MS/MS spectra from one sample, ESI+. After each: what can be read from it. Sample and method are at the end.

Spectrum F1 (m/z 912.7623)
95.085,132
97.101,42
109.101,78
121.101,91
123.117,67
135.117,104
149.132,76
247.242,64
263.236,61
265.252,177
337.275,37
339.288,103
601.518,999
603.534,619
Ion formula probably C57H102NO7+. Observed at 1574 s.
Peaks: 95.085 C7H11+ | 97.101 C7H13+ | 109.101 C8H13+ | 121.101 C9H13+ | 123.117 C9H15+ | 135.117 C10H15+ | 149.132 C11H17+ | 247.242 C18H31+ | 263.236 C18H31O+ | 265.252 C18H33O+ | 339.288 C21H39O3+ | 601.518 C39H69O4+ | 603.534 C39H71O4+

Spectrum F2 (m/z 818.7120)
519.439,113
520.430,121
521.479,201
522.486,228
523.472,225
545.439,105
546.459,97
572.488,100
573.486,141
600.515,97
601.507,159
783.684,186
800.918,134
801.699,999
Ion formula probably C51H94NO6+. The selected precursor is its M+2 isotope peak. Observed at 1566 s.

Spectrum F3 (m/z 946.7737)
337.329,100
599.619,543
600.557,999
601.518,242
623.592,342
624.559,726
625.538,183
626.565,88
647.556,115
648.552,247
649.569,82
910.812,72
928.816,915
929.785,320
Ion formula C61H102NO6+; adduct and structure open. The selected precursor is its M+2 isotope peak. Observed at 1582 s.

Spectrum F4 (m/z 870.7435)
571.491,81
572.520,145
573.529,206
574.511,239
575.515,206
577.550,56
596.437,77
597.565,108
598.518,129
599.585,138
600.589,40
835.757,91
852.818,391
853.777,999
Ion formula probably C55H98NO6+. The selected precursor is its M+2 isotope peak. Observed at 1576 s.

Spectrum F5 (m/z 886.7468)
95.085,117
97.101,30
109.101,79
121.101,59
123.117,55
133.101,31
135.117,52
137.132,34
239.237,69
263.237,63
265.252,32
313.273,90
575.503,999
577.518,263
Ion C55H100NO7+, likely [M+NH4]+ of C55H96O7; structure open. Class: Glycerolipids. Observed at 1571 s.
Peaks: 95.085 C7H11+ | 109.101 C8H13+ | 121.101 C9H13+ | 123.117 C9H15+ | 135.117 C10H15+ | 239.237 C16H31O+ | 263.237 C18H31O+ | 313.273 C19H37O3+ | 575.503 C37H67O4+ | 577.518 C37H69O4+

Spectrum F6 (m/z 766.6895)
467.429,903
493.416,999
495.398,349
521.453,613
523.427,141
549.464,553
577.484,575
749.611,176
Ion formula probably C47H92NO6+. Observed at 1584 s.

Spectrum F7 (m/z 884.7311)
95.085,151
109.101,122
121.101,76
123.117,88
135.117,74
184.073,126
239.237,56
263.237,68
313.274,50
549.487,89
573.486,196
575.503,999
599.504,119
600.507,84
Ion formula probably C55H98NO7+. This ion alone may not settle the call. Observed at 1543 s.
Peaks: 95.085 C7H11+ | 109.101 C8H13+ | 121.101 C9H13+ | 123.117 C9H15+ | 135.117 C10H15+ | 184.073 C9H12O4+• | 239.237 C16H31O+ | 263.237 C18H31O+ | 313.274 C19H37O3+ | 549.487 C35H65O4+ | 573.486 C37H65O4+ | 575.503 C37H67O4+ | 599.504 C39H67O4+

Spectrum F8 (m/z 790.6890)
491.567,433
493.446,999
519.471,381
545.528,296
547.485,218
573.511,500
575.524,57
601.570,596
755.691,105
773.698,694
Ion formula C49H92NO6+; adduct and structure open. A better scan would help confirm this. Observed at 1554 s.

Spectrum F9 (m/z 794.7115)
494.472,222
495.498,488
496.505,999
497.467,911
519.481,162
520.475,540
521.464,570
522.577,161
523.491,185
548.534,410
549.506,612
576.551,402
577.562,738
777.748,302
Ion formula probably C49H94NO6+. The selected precursor is its M+2 isotope peak. Observed at 1591 s.

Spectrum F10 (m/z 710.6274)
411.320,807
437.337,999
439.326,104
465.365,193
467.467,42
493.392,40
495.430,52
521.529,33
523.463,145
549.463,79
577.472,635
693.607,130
Ion formula probably C43H84NO6+. A better scan would help confirm this. Some main peaks are unassigned, so the spectrum may be mixed. Observed at 1516 s.

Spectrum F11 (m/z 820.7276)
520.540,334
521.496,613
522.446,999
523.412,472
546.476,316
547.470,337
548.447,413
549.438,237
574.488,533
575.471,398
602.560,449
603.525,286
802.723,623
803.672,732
Ion formula probably C51H96NO6+. The selected precursor is its M+2 isotope peak. Observed at 1590 s.

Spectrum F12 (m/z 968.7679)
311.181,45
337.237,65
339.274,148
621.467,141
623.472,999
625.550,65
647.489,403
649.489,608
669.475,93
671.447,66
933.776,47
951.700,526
Ion formula probably C63H102NO6+. A better scan would help confirm this. Observed at 1577 s.
Peaks: 337.237 C20H33O4+ | 621.467 C44H61O2+ | 623.472 C43H61NO2+• | 647.489 C42H65NO4+•

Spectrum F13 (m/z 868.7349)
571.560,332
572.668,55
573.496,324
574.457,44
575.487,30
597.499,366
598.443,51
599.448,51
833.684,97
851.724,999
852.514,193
Ion formula probably C55H98NO6+. Some main peaks are unassigned, so the spectrum may be mixed. Observed at 1569 s.

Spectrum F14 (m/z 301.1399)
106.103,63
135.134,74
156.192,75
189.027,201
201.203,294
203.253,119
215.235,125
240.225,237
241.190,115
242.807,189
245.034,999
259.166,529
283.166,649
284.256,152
Ion formula probably C16H22NaO4+. A better scan would help confirm this. Observed at 1553 s.

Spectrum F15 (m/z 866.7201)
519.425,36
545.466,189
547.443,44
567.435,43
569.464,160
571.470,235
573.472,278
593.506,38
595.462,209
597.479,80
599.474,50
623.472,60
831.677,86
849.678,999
Ion formula C55H96NO6+; adduct and structure open. A better scan would help confirm this. Observed at 1551 s.

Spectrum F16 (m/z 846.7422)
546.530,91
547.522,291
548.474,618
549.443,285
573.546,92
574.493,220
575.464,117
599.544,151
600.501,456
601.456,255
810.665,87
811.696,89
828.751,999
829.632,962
Ion formula probably C53H98NO6+. The selected precursor is its M+2 isotope peak. Observed at 1595 s.

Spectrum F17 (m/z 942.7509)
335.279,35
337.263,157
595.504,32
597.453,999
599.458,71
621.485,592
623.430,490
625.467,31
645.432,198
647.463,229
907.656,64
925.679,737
Ion C61H100NO6+, likely [M+NH4]+ of C61H96O6; structure open. Class: Glycerolipids. Observed at 1554 s.
Peaks: 597.453 C38H61O5+ | 621.485 C41H65O4+ | 623.430 C39H59O6+ | 647.463 C42H63O5+

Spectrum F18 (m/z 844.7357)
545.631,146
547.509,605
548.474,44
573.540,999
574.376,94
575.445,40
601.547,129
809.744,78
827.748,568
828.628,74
Ion formula C53H98NO6+; adduct and structure open. A better scan would help confirm this. Observed at 1590 s.

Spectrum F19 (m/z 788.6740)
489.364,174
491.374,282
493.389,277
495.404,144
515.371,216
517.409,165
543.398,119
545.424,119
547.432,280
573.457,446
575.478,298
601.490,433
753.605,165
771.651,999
Ion C49H90NO6+, likely [M+NH4]+ of C49H86O6; structure open. Observed at 1537 s.

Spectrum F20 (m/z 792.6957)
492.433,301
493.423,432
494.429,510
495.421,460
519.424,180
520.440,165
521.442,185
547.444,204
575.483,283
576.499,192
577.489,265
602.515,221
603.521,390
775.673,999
Ion formula probably C49H92NO6+. The selected precursor is its M+2 isotope peak. Observed at 1558 s.

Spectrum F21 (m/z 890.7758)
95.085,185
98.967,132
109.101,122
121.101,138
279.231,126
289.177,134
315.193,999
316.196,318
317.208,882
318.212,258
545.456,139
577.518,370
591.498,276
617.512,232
Ion formula probably C55H104NO7+. Observed at 1538 s.

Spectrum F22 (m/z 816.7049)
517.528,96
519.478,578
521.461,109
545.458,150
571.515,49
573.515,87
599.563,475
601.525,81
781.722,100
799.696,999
Ion formula C51H94NO6+; adduct and structure open. Observed at 1560 s.

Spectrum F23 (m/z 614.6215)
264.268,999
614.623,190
A weak lead: Cer 42:1;O2, C42H83NO3, [M+H-2H2O]+. Observed at 1511 s.
Peaks: 264.268 C18H34N+ | 614.623 precursor

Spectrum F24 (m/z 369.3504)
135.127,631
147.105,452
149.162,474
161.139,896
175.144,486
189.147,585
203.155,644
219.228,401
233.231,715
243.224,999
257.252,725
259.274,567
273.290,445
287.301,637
Ion formula C27H45+; adduct and structure open. A better scan would help confirm this. Some main peaks are unassigned, so the spectrum may be mixed. Observed at 1543 s.

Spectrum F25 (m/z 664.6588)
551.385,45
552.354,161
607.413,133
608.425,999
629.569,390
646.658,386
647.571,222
Ion formula probably C43H86NO3+. A better scan would help confirm this. Some main peaks are unassigned, so the spectrum may be mixed. Observed at 1524 s.

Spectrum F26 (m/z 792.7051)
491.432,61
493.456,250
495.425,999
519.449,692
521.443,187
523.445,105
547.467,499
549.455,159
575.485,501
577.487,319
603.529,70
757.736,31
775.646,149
Ion formula C49H94NO6+; adduct and structure open. Observed at 1594 s.

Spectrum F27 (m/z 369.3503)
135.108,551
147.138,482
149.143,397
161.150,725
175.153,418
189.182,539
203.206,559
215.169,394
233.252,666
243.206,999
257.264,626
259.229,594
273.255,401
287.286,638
Ion formula probably C27H45+. A better scan would help confirm this. Some main peaks are unassigned, so the spectrum may be mixed. Observed at 1511 s.

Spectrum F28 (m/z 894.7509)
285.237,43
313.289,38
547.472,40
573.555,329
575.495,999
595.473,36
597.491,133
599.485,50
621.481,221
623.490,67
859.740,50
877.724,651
Ion formula C57H100NO6+; adduct and structure open. A better scan would help confirm this. Observed at 1594 s.

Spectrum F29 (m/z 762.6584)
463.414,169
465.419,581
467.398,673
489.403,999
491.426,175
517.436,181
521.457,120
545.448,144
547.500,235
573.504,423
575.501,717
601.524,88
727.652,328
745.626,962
Ion formula probably C47H88NO6+. Observed at 1527 s.
Peaks: 463.414 C30H55O3+ | 521.457 C33H61O4+ | 575.501 C37H67O4+

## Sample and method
Organism or sample type: Homo sapiens
Preparation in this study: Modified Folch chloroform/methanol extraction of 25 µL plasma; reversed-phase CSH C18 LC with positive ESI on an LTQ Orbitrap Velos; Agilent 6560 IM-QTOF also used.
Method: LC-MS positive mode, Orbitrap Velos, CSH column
Material: plasma
Extract: modified Folch chloroform/methanol
Project: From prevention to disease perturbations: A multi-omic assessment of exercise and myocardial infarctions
